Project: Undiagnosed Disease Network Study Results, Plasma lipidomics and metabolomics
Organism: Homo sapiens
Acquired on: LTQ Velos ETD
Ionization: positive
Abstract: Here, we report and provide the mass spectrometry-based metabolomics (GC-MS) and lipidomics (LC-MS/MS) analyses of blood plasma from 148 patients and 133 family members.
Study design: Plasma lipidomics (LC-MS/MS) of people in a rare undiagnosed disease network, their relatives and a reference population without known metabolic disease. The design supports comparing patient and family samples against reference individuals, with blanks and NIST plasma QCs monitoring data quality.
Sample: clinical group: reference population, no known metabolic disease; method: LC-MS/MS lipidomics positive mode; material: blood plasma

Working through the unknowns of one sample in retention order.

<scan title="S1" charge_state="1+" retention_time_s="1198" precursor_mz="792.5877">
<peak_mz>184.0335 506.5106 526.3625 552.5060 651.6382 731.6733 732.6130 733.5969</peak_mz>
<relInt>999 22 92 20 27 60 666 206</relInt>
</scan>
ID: Best ion formula, uncertain: C46H83NO7P+. Some main peaks are unassigned, so the spectrum may be mixed.

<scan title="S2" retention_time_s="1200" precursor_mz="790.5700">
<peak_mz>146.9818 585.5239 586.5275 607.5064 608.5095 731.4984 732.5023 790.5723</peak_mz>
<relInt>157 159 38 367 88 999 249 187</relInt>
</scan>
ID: Ion C44H82NNaO7P+, likely [M+Na]+ of C44H82NO7P; structure open. Likely class: Glycerophospholipids. Confidence 0.73.
Fragment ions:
  790.5723: C44H82NNaO7P+ precursor
  731.4984: C41H73NaO7P+ loss of C3H9N
  585.5239: C39H69O3+
  146.9818: C2H5NaO4P+

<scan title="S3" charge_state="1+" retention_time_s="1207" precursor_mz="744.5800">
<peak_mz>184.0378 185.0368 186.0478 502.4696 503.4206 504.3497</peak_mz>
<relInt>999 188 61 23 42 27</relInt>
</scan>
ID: Best ion formula, uncertain: C42H81NO7P+. The selected precursor is its M+2 isotope peak.

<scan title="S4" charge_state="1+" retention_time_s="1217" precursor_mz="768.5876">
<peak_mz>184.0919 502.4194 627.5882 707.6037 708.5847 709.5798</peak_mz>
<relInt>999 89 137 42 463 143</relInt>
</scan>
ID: Best ion formula, uncertain: C44H83NO7P+. Some main peaks are unassigned, so the spectrum may be mixed.

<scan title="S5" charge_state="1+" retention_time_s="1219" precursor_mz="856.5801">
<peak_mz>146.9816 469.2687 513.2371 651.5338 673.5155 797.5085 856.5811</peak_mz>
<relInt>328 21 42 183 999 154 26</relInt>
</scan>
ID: A weak lead: PC 40:6, C48H84NO8P, [M+Na]+. Confidence 0.61.
Fragment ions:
  856.5811: C48H84NNaO8P+ precursor
  797.5085: C45H75NaO8P+ loss of C3H9N
  513.2371: C27H39NaO6P+
  146.9816: C2H5NaO4P+

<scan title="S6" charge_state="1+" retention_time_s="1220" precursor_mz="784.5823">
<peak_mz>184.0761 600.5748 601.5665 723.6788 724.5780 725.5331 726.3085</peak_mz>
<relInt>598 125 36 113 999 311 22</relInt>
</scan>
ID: Ion C44H83NO8P+, likely [M+H]+ of C44H82NO8P; structure open. Likely class: Glycerophospholipids. Confidence 0.85.
Fragment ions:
  725.5331: C41H76NO7P+•
  724.5780: C43H81O6P+•
  184.0761: C12H10NO+

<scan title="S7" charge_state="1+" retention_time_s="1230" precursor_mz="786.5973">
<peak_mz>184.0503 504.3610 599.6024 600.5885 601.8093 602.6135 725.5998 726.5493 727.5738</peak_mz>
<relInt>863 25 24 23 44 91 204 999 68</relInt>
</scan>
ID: Best ion formula, uncertain: C44H85NO8P+. A better scan would help confirm this.

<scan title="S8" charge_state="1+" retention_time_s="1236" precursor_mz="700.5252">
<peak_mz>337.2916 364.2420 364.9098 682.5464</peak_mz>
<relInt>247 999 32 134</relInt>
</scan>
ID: Best ion formula, uncertain: C39H75NO7P+. A better scan would help confirm this.

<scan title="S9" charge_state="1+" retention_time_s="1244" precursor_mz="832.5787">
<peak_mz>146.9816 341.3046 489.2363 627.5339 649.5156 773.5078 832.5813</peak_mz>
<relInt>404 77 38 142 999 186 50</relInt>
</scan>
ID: A weak lead: PC 38:4, C46H84NO8P, [M+Na]+. Confidence 0.50.
Fragment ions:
  832.5813: C46H84NNaO8P+ precursor
  773.5078: C43H75NaO8P+ loss of C3H9N
  341.3046: C21H41O3+
  146.9816: C2H5NaO4P+

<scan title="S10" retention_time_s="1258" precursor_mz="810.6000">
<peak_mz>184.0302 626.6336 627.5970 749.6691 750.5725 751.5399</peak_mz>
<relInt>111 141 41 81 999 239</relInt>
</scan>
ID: Best ion formula, uncertain: C46H85NO8P+.

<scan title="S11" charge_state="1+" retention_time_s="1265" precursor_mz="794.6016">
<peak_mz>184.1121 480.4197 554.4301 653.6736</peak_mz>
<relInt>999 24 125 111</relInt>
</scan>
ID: Best ion formula, uncertain: C46H85NO7P+. A better scan would help confirm this. Confidence 0.74.
Fragment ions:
  184.1121: C13H14N+

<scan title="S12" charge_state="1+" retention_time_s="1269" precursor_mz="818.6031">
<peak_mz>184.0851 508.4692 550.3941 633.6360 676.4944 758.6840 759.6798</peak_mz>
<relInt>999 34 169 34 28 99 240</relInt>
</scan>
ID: Best ion formula, uncertain: C48H85NO7P+. A better scan would help confirm this. Confidence 0.79.

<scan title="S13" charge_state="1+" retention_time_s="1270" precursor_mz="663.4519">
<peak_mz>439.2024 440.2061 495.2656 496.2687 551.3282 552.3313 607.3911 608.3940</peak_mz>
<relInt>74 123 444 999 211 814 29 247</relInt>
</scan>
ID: [M+H]+ of C42H63O4P, probably Tris(2,4-di-tert-butylphenyl)phosphate, CC(C)(C)c1ccc(OP(=O)(Oc2ccc(C(C)(C)C)cc2C(C)(C)C)Oc2ccc(C(C)(C)C)cc2C(C)(C)C)c(C(C)(C)C)c1.

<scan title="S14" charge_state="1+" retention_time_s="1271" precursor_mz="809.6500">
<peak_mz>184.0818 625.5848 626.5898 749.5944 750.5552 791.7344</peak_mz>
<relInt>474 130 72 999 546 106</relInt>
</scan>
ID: Best ion formula, uncertain: C47H90N2O6P+. A better scan would help confirm this.

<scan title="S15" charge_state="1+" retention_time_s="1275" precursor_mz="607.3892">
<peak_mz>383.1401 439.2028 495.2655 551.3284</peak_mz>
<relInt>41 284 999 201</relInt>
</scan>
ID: Ion C38H56O4P+, likely [M+H]+ of C38H55O4P; structure open. Likely class: Organic phosphoric acids and derivatives. Confidence 0.88.
Possible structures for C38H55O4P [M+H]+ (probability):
  CC(C)(C)c1ccc(OP(=O)(Oc2ccc(C(C)(C)C)cc2C(C)(C)C)Oc2ccc(C(C)(C)C)cc2C(C)(C)C)cc1 (in silico) (0.16)
  (2-tert-butylphenyl) bis(2,4-ditert-butylphenyl) phosphate, CC(C)(C)c1ccc(OP(=O)(Oc2ccccc2C(C)(C)C)Oc2ccc(C(C)(C)C)cc2C(C)(C)C)c(C(C)(C)C)c1 (0.04)
  other (0.80)
Fragment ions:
  551.3284: C34H48O4P+ loss of C4H8
  495.2655: C30H40O4P+ loss of C8H16
  439.2028: C26H32O4P+ loss of C12H24
  383.1401: C22H24O4P+
